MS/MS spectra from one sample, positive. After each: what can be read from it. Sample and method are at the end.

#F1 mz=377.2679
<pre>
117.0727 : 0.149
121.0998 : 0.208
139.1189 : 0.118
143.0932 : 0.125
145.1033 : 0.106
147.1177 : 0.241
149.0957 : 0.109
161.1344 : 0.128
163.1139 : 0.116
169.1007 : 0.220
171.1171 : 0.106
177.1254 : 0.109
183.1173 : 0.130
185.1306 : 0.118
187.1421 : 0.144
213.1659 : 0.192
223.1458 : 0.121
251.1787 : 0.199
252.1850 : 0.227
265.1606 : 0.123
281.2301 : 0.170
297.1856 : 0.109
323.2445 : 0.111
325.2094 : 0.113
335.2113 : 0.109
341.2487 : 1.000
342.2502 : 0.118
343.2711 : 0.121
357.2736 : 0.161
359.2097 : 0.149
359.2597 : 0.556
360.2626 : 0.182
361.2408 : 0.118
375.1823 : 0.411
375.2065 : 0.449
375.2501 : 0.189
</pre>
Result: Composition C23H37O4+; not identified further. It comes off at 264 s.

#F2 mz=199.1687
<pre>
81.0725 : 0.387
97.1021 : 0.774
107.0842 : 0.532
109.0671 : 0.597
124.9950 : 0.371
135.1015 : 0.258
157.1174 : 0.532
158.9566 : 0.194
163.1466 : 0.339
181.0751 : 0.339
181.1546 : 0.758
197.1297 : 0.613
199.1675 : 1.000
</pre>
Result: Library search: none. No formula scored well. Low-mass fragments fit 97.1021 C7H13+. It comes off at 512 s.

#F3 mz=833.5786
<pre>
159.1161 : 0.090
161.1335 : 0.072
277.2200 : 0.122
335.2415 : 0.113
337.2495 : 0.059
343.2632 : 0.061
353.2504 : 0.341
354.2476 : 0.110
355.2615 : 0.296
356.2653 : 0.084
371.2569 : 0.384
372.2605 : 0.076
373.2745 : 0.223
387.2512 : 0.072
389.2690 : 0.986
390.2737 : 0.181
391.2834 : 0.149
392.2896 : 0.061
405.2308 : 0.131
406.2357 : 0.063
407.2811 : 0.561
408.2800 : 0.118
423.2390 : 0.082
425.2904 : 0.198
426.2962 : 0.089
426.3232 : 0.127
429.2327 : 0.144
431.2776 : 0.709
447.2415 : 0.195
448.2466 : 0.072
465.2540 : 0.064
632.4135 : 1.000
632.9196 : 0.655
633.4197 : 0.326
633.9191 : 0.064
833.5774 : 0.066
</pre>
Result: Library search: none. No formula scored well. Low-mass fragments fit 161.1335 C12H17+, 159.1161 C12H15+. It comes off at 311 s.

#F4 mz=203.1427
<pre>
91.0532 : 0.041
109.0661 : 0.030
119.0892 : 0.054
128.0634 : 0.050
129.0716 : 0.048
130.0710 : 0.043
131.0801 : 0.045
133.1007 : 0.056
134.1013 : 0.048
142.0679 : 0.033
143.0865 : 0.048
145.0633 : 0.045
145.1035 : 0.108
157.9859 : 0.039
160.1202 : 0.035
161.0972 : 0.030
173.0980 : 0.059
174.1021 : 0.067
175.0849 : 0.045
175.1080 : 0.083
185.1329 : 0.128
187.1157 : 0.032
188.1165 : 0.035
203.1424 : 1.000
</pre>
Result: Best ion formula, uncertain: C14H19O+. It comes off at 265 s.

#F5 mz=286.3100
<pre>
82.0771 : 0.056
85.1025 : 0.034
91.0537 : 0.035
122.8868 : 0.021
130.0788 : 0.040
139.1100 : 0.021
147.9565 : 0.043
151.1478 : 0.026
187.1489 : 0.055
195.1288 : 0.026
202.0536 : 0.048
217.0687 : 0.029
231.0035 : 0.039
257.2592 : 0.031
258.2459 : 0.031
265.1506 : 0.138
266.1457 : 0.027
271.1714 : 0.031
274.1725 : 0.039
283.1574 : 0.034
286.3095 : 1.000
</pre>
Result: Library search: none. No formula scored well. It comes off at 530 s.

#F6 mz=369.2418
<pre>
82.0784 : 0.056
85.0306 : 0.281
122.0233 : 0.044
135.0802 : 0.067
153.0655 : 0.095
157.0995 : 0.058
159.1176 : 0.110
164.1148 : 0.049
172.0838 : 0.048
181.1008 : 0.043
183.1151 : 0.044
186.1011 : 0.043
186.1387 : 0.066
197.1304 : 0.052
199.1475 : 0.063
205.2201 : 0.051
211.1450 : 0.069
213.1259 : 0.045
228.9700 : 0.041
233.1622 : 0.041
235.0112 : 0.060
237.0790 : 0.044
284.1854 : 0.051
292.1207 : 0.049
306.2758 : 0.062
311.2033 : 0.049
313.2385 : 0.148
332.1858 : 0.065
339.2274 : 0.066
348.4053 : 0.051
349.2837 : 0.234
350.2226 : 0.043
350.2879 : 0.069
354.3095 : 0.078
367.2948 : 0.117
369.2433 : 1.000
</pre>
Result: Best ion formula, uncertain: C24H33O3+. It comes off at 423 s.

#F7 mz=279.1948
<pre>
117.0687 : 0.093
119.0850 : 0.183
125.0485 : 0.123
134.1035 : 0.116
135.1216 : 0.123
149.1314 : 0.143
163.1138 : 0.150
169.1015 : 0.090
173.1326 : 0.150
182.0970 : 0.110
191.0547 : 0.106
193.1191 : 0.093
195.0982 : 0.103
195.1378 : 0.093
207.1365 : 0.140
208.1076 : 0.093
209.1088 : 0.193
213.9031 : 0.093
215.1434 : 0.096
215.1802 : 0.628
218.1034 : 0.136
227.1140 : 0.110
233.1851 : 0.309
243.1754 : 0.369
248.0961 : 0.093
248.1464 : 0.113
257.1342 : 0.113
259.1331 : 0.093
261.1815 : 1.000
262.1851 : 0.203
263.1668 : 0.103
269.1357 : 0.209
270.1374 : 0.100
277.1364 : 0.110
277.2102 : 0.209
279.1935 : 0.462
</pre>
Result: Composition C17H27O3+; not identified further. It comes off at 240 s.

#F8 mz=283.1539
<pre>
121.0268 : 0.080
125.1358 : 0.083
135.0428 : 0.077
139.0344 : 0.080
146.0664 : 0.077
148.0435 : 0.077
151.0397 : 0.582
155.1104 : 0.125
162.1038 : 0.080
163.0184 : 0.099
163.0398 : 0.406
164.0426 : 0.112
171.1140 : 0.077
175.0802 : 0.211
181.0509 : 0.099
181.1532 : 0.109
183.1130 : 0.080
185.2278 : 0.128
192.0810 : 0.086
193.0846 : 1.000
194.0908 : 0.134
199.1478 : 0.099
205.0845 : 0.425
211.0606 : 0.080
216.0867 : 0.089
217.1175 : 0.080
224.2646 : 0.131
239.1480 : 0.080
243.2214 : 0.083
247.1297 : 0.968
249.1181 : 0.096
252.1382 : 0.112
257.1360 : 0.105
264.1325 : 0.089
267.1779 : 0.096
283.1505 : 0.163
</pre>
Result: Composition C15H23O5+; not identified further. It comes off at 241 s.

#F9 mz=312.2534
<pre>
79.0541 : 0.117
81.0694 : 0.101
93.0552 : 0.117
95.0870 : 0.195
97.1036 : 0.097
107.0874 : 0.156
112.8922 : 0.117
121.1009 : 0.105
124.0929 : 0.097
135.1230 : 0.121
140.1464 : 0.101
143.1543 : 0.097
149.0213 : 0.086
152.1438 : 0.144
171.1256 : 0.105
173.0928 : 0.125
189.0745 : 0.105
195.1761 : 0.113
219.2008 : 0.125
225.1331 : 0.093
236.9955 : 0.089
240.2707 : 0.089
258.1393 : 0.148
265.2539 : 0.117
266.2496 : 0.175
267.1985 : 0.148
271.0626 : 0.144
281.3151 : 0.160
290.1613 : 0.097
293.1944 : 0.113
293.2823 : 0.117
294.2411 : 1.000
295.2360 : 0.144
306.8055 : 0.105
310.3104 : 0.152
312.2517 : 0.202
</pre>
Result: Best ion formula, uncertain: C18H34NO3+. It comes off at 477 s.

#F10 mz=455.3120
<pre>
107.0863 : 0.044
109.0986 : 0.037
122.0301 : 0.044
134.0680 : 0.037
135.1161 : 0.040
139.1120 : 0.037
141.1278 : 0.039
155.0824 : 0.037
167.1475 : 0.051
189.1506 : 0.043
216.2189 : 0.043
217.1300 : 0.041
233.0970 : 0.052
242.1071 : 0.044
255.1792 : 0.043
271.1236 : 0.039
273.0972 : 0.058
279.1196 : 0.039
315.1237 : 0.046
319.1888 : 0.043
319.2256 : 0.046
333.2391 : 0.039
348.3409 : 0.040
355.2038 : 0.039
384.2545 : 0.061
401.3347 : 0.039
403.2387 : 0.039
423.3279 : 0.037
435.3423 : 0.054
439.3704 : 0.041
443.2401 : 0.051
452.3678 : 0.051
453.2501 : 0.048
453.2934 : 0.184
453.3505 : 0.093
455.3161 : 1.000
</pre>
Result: Best ion formula, uncertain: C27H44NaO4+. This scan alone may not settle the call. It comes off at 534 s.

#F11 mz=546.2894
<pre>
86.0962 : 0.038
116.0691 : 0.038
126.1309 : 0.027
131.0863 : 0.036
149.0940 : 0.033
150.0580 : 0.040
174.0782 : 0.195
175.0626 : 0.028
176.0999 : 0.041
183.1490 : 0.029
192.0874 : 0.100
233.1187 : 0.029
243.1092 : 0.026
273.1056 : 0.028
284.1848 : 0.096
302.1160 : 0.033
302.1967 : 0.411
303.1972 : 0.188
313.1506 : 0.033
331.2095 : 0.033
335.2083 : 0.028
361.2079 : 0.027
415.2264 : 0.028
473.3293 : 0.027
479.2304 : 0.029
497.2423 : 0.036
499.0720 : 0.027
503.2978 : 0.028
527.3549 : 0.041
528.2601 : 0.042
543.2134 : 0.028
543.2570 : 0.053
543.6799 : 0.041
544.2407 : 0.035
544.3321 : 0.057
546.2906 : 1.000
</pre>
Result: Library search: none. No formula scored well. Low-mass fragments fit 131.0863 C10H11+, 86.0962 C5H12N+. It comes off at 234 s.

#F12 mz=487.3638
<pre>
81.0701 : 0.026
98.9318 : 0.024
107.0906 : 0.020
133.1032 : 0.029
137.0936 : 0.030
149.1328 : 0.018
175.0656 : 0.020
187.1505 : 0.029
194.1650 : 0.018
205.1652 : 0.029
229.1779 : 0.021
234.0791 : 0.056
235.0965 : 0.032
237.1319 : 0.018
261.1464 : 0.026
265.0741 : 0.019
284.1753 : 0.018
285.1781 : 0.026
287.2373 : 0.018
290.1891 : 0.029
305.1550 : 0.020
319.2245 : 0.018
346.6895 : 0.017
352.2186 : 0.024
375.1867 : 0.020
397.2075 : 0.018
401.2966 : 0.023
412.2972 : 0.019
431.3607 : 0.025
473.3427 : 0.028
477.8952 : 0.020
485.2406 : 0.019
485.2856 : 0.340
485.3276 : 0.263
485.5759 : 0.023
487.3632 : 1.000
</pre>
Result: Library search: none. No formula scored well. Low-mass fragments fit 149.1328 C11H17+, 81.0701 C6H9+. It comes off at 544 s.

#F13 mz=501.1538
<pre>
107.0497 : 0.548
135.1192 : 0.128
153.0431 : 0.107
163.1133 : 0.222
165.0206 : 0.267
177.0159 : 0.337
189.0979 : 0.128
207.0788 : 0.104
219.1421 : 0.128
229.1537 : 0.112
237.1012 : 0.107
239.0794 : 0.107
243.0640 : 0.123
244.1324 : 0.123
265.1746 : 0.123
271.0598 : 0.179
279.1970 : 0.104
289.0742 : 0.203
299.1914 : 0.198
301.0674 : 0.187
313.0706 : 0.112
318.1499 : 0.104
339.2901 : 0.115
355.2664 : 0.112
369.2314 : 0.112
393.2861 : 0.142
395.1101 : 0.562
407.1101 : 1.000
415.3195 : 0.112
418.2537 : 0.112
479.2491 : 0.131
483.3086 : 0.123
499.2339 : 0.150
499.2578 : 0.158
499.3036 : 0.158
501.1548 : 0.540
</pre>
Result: Best ion formula, uncertain: C29H25O8+. This scan alone may not settle the call. It comes off at 360 s.

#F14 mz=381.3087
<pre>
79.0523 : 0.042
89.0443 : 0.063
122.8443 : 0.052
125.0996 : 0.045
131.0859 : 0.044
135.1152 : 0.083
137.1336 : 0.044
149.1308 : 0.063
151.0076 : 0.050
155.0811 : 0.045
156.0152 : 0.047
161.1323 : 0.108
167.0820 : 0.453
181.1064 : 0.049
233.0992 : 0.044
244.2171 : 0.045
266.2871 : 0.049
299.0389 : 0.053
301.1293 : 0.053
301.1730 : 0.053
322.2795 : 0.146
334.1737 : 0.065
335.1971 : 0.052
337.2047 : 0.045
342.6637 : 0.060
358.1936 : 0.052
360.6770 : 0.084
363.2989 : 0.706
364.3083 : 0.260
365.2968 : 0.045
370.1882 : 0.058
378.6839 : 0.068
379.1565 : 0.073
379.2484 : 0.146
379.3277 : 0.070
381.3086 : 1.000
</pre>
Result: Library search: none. Candidate ion formulas, none certain: C22H41N2O3+ 0.81. Top candidate: [M+H]+ of C22H40N2O3. Assuming C22H41N2O3+: fragments: 363.2989 C22H39N2O2+, 167.0820 C8H11N2O2+, 161.1323 C12H17+, 155.0811 C7H11N2O2+, 137.1336 C10H17+, 131.0859 C10H11+. Mass differences fit H2O to 363.2989. It comes off at 429 s.

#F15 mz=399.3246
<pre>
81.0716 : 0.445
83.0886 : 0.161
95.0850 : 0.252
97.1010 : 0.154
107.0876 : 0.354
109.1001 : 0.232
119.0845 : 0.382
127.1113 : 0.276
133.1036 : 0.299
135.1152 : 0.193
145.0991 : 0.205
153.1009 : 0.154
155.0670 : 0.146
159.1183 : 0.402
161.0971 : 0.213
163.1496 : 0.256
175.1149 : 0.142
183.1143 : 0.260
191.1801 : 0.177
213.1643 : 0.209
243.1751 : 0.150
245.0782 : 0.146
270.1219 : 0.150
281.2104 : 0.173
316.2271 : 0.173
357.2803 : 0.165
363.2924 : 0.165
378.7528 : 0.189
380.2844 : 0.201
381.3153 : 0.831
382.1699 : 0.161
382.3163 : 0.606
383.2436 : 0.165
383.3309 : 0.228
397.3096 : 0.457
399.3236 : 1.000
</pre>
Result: Composition C27H43O2+; not identified further. It comes off at 345 s.

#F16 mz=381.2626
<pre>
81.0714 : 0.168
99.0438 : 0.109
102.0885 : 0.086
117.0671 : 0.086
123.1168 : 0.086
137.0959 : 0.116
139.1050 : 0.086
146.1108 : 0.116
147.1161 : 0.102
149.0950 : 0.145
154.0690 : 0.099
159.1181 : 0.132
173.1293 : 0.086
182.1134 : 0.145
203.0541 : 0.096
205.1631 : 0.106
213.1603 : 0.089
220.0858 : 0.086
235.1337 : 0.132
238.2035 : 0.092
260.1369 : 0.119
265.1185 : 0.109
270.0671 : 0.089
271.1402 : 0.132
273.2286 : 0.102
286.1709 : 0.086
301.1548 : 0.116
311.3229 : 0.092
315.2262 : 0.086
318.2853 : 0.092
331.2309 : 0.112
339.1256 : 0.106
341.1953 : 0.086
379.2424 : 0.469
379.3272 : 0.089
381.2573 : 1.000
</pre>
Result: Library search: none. No formula scored well. Low-mass fragments fit 147.1161 C11H15+, 123.1168 C9H15+. It comes off at 379 s.

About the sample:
Sample origin: Mus musculus
Mass spectrometer: maXis
Study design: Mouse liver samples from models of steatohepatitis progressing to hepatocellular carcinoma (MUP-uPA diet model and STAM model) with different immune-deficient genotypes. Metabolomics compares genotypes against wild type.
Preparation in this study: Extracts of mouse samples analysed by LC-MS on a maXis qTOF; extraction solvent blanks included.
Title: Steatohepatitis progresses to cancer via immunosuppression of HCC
